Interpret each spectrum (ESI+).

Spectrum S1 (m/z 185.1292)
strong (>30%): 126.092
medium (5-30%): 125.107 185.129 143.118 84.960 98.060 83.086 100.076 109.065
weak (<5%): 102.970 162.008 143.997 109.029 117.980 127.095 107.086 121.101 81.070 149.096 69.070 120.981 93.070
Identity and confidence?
Losses from the precursor: C2H2O to 143.118, C2H4O2 to 125.107. Main product ions: 143.118 C7H15N2O+, 126.092 C7H12NO+, 125.107 C7H13N2+, 98.060 C5H8NO+. Likely formula C9H16N2O2 ([M+H]+, ion C9H17N2O2+). Retention 4.5 min.
Chance of each structure for C9H16N2O2 [M+H]+: 35% N-[3-(2-oxopyrrolidin-1-yl)propyl]acetamide, CC(=O)NCCCN1CCCC1=O; 65% none of these

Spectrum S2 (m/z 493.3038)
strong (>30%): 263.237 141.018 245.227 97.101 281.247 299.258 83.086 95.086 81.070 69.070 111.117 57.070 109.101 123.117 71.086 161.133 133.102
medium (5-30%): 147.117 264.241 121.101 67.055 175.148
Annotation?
Fragment formulas: 263.237 C18H31O+, 245.227 C18H29+, 141.018 C6H5O4+. Likely formula C24H44O10 ([M+H]+, ion C24H45O10+). Retention 4.6 min.

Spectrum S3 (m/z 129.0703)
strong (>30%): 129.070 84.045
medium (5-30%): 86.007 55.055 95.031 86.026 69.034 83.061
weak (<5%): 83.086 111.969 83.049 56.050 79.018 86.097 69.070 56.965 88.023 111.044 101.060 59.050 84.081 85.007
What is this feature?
Ion formula probably C10H9+. Retention 4.6 min.

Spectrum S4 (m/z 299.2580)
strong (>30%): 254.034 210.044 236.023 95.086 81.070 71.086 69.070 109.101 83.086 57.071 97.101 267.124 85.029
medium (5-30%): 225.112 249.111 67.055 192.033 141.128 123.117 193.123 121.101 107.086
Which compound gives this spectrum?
Main product ions: 95.086 C7H11+, 81.070 C6H9+, 71.086 C5H11+, 69.070 C5H9+. Likely formula C18H34O3 ([M+H]+, ion C18H35O3+). Retention 4.6 min.
Chance of each structure for C18H34O3 [M+H]+: 10% FA 18:1+1O, CCCCCCCCC1OC1CCCCCCCC(=O)O; 4% 10-Oxooctadecanoic acid, CCCCCCCCC(=O)CCCCCCCCC(=O)O; 86% none of these

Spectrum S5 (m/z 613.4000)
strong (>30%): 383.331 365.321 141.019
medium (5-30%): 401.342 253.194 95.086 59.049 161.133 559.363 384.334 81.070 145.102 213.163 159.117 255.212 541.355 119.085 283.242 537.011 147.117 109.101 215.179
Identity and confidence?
Fragments with one fitting formula: 161.133 C12H17+, 145.102 C11H13+, 95.086 C7H11+, 81.070 C6H9+, 59.049 C3H7O+. Candidate ion formulas, none certain: C39H53N2O4+ 0.12. Retention 4.6 min.

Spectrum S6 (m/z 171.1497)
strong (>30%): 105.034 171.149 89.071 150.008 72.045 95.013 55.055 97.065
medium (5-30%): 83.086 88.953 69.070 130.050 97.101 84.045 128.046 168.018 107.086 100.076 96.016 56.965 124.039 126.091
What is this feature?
Losses from the precursor: C2H7N to 126.091. Ion formula probably C9H19N2O+. A better scan would help confirm this. Retention 4.6 min.

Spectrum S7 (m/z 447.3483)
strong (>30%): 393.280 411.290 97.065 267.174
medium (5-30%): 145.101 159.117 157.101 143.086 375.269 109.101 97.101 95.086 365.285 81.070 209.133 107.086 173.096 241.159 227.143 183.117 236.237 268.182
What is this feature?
Main product ions: 145.101 C11H13+, 97.065 C6H9O+. Ion formula probably C28H47O4+. Retention 4.6 min.

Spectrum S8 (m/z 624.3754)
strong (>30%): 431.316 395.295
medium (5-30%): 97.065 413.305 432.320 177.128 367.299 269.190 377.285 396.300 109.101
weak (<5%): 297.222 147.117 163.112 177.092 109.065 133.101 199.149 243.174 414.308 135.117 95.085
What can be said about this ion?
Fragments: 431.316 C27H43O4+, 413.305 C27H41O3+, 395.295 C27H39O2+, 367.299 C26H39O+, 177.128 C12H17O+, 97.065 C6H9O+. Likely formula C33H50O10 ([M+NH4]+, ion C33H54NO10+). Class: Steroids and steroid derivatives. Retention 4.6 min.

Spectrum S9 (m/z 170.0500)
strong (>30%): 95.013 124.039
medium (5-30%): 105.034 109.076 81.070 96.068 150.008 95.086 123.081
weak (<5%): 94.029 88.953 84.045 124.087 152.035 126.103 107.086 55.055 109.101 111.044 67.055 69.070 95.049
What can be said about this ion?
Fragments with one fitting formula: 109.076 C6H9N2+, 95.086 C7H11+, 81.070 C6H9+. Retention 4.7 min.

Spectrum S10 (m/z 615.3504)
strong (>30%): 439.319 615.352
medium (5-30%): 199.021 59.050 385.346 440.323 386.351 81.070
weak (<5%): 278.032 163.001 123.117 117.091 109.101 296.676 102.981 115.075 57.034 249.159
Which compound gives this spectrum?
Losses from the precursor: C6H8O6 to 439.319. Assigned ions: 199.021 C6H8NaO6+, 81.070 C6H9+, 59.050 C3H7O+. Tentatively C=C1CCC(O)CC1=CC=C1CCCC2(C)C1CCC2C(C)CCC(OC1OC(C(=O)O)C(O)C(O)C1O)C(C)(C)O or a related isomer (C33H52O9, [M+Na]+). Retention 4.7 min.
Chance of each structure for C33H52O9 [M+Na]+: 34% C=C1CCC(O)CC1=CC=C1CCCC2(C)C1CCC2C(C)CCC(OC1OC(C(=O)O)C(O)C(O)C1O)C(C)(C)O; 66% none of these

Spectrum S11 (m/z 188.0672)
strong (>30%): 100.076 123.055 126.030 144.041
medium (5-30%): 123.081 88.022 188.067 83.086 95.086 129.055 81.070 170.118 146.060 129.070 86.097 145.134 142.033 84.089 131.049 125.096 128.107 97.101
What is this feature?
Assigned ions: 144.041 C4H6N3O3+, 126.030 C4H4N3O2+, 100.076 C5H10NO+. Likely formula C6H9N3O4 ([M+H]+, ion C6H10N3O4+). Retention 4.7 min.

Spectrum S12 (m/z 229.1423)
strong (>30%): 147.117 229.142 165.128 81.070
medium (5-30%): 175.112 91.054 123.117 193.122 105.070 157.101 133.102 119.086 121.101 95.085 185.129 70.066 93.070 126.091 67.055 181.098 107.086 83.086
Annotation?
Fragments with one fitting formula: 123.117 C9H15+, 121.101 C9H13+, 95.085 C7H11+, 81.070 C6H9+, 70.066 C4H8N+. Retention 4.7 min.

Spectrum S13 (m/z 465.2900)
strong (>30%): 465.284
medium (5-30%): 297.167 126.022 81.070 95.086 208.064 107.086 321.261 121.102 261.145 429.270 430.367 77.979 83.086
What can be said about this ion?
Losses from the precursor: 2 H2O to 429.270. Fragments with one fitting formula: 121.102 C9H13+, 107.086 C8H11+, 95.086 C7H11+, 83.086 C6H11+, 81.070 C6H9+. Retention 4.7 min.

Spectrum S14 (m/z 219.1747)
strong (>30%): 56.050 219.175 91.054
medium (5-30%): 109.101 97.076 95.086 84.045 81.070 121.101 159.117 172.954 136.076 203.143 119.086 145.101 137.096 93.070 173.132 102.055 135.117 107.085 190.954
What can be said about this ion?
Assigned ions: 159.117 C12H15+, 121.101 C9H13+, 109.101 C8H13+, 95.086 C7H11+, 91.054 C7H7+, 81.070 C6H9+. Composition C15H23O+; not identified further. Retention 4.8 min.

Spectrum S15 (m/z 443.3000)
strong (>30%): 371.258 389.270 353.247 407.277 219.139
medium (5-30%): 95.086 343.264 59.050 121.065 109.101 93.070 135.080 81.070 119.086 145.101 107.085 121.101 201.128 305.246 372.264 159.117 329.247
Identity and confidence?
Losses from the precursor: 3 H2O to 389.270. Candidate ion formulas, none certain: C24H43O7+ 0.69. The first would be C24H42O7 as [M+H]+. If C24H43O7+: fragments: 389.270 C24H37O4+, 371.258 C24H35O3+. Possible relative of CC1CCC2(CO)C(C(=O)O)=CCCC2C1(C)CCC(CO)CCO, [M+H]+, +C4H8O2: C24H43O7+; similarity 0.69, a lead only. Retention 4.8 min.

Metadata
Sample origin: Homo sapiens
Instrument: Q Exactive
Run details: extract: methanol; method: C18 positive ESI, Q Exactive; clinical group: healthy; material: urine
Project: Amerindians UrbanizationGradient
Repository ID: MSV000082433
